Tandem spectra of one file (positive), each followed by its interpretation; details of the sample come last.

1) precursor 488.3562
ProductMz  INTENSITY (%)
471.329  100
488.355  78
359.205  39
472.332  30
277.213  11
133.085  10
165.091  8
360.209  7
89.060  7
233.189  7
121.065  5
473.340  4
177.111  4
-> [M+NH4]+ of C26H46O7, probably CC(C)(C)CC(C)(C)c1ccc(OCCOCCOCCOCCOCCOCCO)cc1. Estimated probability 0.77. tR 822 s.
Fragment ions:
121.065 = C8H9O+
165.091 = C10H13O2+
233.189 = C16H25O+ from *CCOc1ccc(C(C)(C)CC(C)(C)C)cc1
359.205 = C18H31O7+ from *c1ccc(OCCOCCOCCOCCOCCOCCO)cc1
471.329 = C26H47O7+ (loss of NH3)
488.355 = precursor
Chance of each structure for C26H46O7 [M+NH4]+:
CC(C)(C)CC(C)(C)c1ccc(OCCOCCOCCOCCOCCOCCO)cc1 77%
something else 23%

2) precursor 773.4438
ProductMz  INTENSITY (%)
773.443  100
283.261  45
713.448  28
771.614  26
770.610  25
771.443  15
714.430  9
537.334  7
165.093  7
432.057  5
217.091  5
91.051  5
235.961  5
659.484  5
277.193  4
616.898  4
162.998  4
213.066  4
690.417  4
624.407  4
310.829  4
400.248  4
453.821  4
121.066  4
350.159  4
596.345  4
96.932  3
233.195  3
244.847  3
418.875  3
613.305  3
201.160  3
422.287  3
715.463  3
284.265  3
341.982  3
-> Best ion formula, uncertain: C41H66NaO12+. A better scan would help confirm this. Estimated probability 0.72. tR 822 s.
Fragment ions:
162.998 = C6H4NaO4+
283.261 = C18H35O2+
537.334 = C28H50NaO8+
773.443 = precursor
Chance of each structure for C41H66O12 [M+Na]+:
alpha-Hederin, CC1OC(OC2C(OC3CCC4(C)C(CCC5(C)C4CC=C4C6CC(C)(C)CCC6(C(=O)O)CCC45C)C3(C)CO)OCC(O)C2O)C(O)C(O)C1O 14%
something else 86%

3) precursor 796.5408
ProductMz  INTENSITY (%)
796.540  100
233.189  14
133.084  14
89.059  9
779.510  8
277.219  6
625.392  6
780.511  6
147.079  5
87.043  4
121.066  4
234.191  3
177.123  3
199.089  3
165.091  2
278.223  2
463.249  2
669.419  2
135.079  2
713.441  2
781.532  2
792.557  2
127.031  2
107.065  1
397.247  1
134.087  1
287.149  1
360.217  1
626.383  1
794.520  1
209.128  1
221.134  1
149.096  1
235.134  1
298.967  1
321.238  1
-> Best ion formula, uncertain: C40H78NO14+. Estimated probability 0.56. tR 826 s.
Fragment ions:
87.043 = C4H7O2+
89.059 = C4H9O2+
135.079 = C9H11O+
147.079 = C10H11O+
149.096 = C10H13O+
165.091 = C10H13O2+
221.134 = C17H17+
233.189 = C16H25O+
287.149 = C14H23O6+
360.217 = C21H30NO4+
463.249 = C22H39O10+
779.510 = C40H75O14+ (loss of NH3)
780.511 = C39H74NO14+ (loss of CH4)
796.540 = precursor

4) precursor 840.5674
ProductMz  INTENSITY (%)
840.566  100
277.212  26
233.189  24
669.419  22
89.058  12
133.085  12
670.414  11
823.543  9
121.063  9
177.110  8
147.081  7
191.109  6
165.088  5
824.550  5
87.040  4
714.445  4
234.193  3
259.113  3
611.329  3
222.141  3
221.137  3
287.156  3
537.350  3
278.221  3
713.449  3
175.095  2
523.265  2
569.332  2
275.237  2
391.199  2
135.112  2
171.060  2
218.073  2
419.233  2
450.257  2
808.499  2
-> Best ion formula, uncertain: C42H82NO15+. Estimated probability 0.58. tR 827 s.
Fragment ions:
89.058 = C4H9O2+
121.063 = C8H9O+
133.085 = C6H13O3+
147.081 = C10H11O+
175.095 = C8H15O4+
177.110 = C8H17O4+
221.137 = C10H21O5+
233.189 = C16H25O+
259.113 = C19H15O+
275.237 = C19H31O+
419.233 = C31H31O+
611.329 = C28H51O14+
823.543 = C42H79O15+ (loss of NH3)
840.566 = precursor
Chance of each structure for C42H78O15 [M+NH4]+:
Triton X-100.14, CC(C)(C)CC(C)(C)c1ccc(OCCOCCOCCOCCOCCOCCOCCOCCOCCOCCOCCOCCOCCOCCO)cc1 14%
CCCCCCCCc1ccc(OCCOCCOCCOCCOCCOCCOCCOCCOCCOCCOCCOCCOCCOCCO)cc1 8%
something else 78%

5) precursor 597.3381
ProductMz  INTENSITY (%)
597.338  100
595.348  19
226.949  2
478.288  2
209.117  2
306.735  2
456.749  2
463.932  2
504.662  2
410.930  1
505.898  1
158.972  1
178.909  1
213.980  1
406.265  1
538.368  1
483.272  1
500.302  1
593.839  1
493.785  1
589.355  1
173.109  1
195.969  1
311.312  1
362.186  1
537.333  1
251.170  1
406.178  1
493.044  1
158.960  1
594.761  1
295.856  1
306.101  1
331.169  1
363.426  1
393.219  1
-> Composition C30H54KO9+; not identified further. Another ion of the same compound would help confirm this. tR 827 s.

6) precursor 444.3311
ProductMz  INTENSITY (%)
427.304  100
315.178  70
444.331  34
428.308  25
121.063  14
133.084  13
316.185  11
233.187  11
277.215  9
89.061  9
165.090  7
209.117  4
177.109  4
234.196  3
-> [M+NH4]+ of C24H42O6, probably CC(C)(C)CC(C)(C)c1ccc(OCCOCCOCCOCCOCCO)cc1. Estimated probability 0.75. tR 827 s.
Fragment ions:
121.063 = C8H9O+
165.090 = C10H13O2+
209.117 = C12H17O3+
233.187 = C16H25O+ from *CCOc1ccc(C(C)(C)CC(C)(C)C)cc1
315.178 = C16H27O6+ from *c1ccc(OCCOCCOCCOCCOCCO)cc1
427.304 = C24H43O6+ (loss of NH3)
444.331 = precursor
Chance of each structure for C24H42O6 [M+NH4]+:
CC(C)(C)CC(C)(C)c1ccc(OCCOCCOCCOCCOCCO)cc1 75%
CCCCCC(C)(C)c1ccc(OCCOCCOCCOCCOCCO)cc1 5%
something else 20%

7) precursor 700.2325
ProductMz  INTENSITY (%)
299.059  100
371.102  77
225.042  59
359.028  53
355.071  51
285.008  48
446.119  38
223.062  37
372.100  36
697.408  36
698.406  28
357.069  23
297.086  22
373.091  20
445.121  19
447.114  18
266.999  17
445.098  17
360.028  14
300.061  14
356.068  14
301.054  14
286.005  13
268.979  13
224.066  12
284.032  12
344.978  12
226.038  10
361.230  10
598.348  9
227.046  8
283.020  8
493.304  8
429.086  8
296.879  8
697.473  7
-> Reads as siloxane background ion. Estimated probability 0.95. tR 828 s.

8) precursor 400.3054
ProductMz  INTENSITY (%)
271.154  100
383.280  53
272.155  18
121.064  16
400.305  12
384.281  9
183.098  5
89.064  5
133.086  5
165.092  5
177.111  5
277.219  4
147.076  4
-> [M+NH4]+ of C22H38O5; best candidate, uncertain: Triton X-45(n=4), CC(C)(C)CC(C)(C)c1ccc(OCCOCCOCCOCCO)cc1. Estimated probability 0.66. tR 831 s.
Fragment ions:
121.064 = C8H9O+
271.154 = C14H23O5+
383.280 = C22H39O5+ (loss of NH3)
400.305 = precursor
Chance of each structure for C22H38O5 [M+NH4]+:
Triton X-45(n=4), CC(C)(C)CC(C)(C)c1ccc(OCCOCCOCCOCCO)cc1 66%
CCCCCC(C)(C)c1ccc(OCCOCCOCCOCCO)cc1 3%
something else 31%

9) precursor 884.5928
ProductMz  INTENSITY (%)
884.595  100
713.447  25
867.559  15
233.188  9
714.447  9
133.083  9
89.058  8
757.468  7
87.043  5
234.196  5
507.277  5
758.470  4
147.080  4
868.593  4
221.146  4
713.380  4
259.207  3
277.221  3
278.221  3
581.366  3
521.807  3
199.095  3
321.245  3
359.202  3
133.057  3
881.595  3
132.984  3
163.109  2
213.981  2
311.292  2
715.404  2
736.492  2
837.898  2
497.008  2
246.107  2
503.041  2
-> Neutral losses: NH3 to 867.559. By mass alone: 89.058 C4H9O2+, 87.043 C4H7O2+. Commonly read as 89.058 (polyethylene glycol unit), though other structures fit. Formula: undetermined. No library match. tR 839 s.

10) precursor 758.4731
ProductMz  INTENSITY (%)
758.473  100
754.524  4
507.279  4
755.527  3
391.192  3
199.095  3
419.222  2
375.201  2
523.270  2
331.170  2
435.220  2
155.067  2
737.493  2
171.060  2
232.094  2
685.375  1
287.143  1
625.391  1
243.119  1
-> Best ion formula, uncertain: C32H72NO18+. Another ion of the same compound would help confirm this. tR 839 s.

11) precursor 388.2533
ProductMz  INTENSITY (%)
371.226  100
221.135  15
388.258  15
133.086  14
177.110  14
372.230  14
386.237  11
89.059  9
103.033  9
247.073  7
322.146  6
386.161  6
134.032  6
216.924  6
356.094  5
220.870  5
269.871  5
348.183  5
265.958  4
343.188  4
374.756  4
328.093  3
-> [M+NH4]+ of C16H34O9, probably Octaethylene glycol, OCCOCCOCCOCCOCCOCCOCCOCCO. A better scan would help confirm this. Estimated probability 0.77. tR 842 s.
Fragment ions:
89.059 = C4H9O2+ from *CCOCCO
133.086 = C6H13O3+ from *CCOCCOCCO
177.110 = C8H17O4+ from *CCOCCOCCOCCO
371.226 = C16H35O9+ (loss of NH3)
Chance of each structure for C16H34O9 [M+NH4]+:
Octaethylene glycol, OCCOCCOCCOCCOCCOCCOCCOCCO 77%
something else 23%

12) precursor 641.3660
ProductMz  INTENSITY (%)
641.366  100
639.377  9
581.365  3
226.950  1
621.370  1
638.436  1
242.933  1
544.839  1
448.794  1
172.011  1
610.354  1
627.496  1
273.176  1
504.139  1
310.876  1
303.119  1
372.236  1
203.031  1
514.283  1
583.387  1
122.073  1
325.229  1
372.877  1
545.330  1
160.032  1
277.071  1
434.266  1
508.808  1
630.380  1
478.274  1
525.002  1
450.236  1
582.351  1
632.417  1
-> Composition C32H58KO10+; not identified further. Another ion of the same compound would help confirm this. tR 843 s.

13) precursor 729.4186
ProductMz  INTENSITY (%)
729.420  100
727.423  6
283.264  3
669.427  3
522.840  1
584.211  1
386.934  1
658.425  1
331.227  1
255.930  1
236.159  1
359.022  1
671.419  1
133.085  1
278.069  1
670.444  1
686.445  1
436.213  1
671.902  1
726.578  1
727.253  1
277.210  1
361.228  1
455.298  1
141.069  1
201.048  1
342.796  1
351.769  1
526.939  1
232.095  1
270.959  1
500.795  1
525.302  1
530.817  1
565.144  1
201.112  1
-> Composition C36H66KO12+; not identified further. Another ion of the same compound would help confirm this. tR 846 s.

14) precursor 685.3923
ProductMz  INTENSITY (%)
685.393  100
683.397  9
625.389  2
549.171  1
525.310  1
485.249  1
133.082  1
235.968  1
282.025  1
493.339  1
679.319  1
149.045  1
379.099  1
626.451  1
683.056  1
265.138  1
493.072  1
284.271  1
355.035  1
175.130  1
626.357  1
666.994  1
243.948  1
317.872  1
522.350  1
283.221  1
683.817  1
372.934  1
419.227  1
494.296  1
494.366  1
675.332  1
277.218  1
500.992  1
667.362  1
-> Composition C34H62KO11+; not identified further. Another ion of the same compound would help confirm this. tR 848 s.

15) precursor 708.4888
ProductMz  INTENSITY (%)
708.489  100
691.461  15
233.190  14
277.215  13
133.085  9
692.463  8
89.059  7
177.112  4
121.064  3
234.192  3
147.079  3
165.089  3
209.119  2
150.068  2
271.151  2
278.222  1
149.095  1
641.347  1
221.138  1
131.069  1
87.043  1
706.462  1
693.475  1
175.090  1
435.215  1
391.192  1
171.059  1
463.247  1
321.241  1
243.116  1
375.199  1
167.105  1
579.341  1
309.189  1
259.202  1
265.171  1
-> [M+NH4]+ of C36H66O12; best candidate, uncertain: Octoxynol-11, CC(C)(C)CC(C)(C)c1ccc(OCCOCCOCCOCCOCCOCCOCCOCCOCCOCCOCCO)cc1. Estimated probability 0.51. tR 851 s.
Fragment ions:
87.043 = C4H7O2+
89.059 = C4H9O2+
121.064 = C8H9O+
131.069 = C6H11O3+
133.085 = C6H13O3+
147.079 = C10H11O+
149.095 = C10H13O+
165.089 = C10H13O2+
167.105 = C10H15O2+
177.112 = C8H17O4+
221.138 = C10H21O5+
233.190 = C16H25O+
243.116 = C19H15+
259.202 = C18H27O+
271.151 = C14H23O5+
277.215 = C18H29O2+
309.189 = C14H29O7+
321.241 = C20H33O3+
375.199 = C18H31O8+
391.192 = C18H31O9+
579.341 = C28H51O12+
691.461 = C36H67O12+ (loss of NH3)
708.489 = precursor
Chance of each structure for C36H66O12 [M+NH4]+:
Octoxynol-11, CC(C)(C)CC(C)(C)c1ccc(OCCOCCOCCOCCOCCOCCOCCOCCOCCOCCOCCO)cc1 51%
CCCCCCCCc1ccc(OCCOCCOCCOCCOCCOCCOCCOCCOCCOCCOCCO)cc1 11%
something else 38%

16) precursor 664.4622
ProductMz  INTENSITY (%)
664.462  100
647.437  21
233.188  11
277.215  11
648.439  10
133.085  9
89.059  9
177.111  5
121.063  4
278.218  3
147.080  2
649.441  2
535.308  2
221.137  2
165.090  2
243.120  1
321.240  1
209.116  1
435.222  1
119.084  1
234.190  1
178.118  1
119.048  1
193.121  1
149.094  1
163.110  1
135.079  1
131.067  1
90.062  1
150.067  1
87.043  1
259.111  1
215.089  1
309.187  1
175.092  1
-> [M+NH4]+ of C34H62O11; best candidate, uncertain: Oxtoxynol-10, CC(C)(C)CC(C)(C)c1ccc(OCCOCCOCCOCCOCCOCCOCCOCCOCCOCCO)cc1. Class: Benzene and substituted derivatives. Estimated probability 0.60. tR 852 s.
Fragment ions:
89.059 = C4H9O2+
119.048 = C8H7O+
119.084 = C9H11+
121.063 = C8H9O+
133.085 = C6H13O3+
135.079 = C9H11O+
147.080 = C10H11O+
163.110 = C11H15O+
165.090 = C10H13O2+
177.111 = C8H17O4+
193.121 = C12H17O2+
209.116 = C12H17O3+
221.137 = C10H21O5+
233.188 = C16H25O+
243.120 = C12H19O5+
277.215 = C18H29O2+
321.240 = C20H33O3+
435.222 = C20H35O10+
535.308 = C26H47O11+
647.437 = C34H63O11+ (loss of NH3)
664.462 = precursor
Chance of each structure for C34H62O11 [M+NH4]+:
Oxtoxynol-10, CC(C)(C)CC(C)(C)c1ccc(OCCOCCOCCOCCOCCOCCOCCOCCOCCOCCO)cc1 60%
CCCCCCCCc1ccc(OCCOCCOCCOCCOCCOCCOCCOCCOCCOCCO)cc1 10%
CCCCCC(C)(C)c1ccc(OCCOCCOCCOCCOCCOCCOCCOCCOCCOCCO)cc1 4%
something else 26%

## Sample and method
Species: Citrus sinensis
Acquired on: maXis 4G
Material: leaf
Extract: ethanol (100%)
Project: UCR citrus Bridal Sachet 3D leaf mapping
Tags: citrus, orange, HLB, greening, leaf
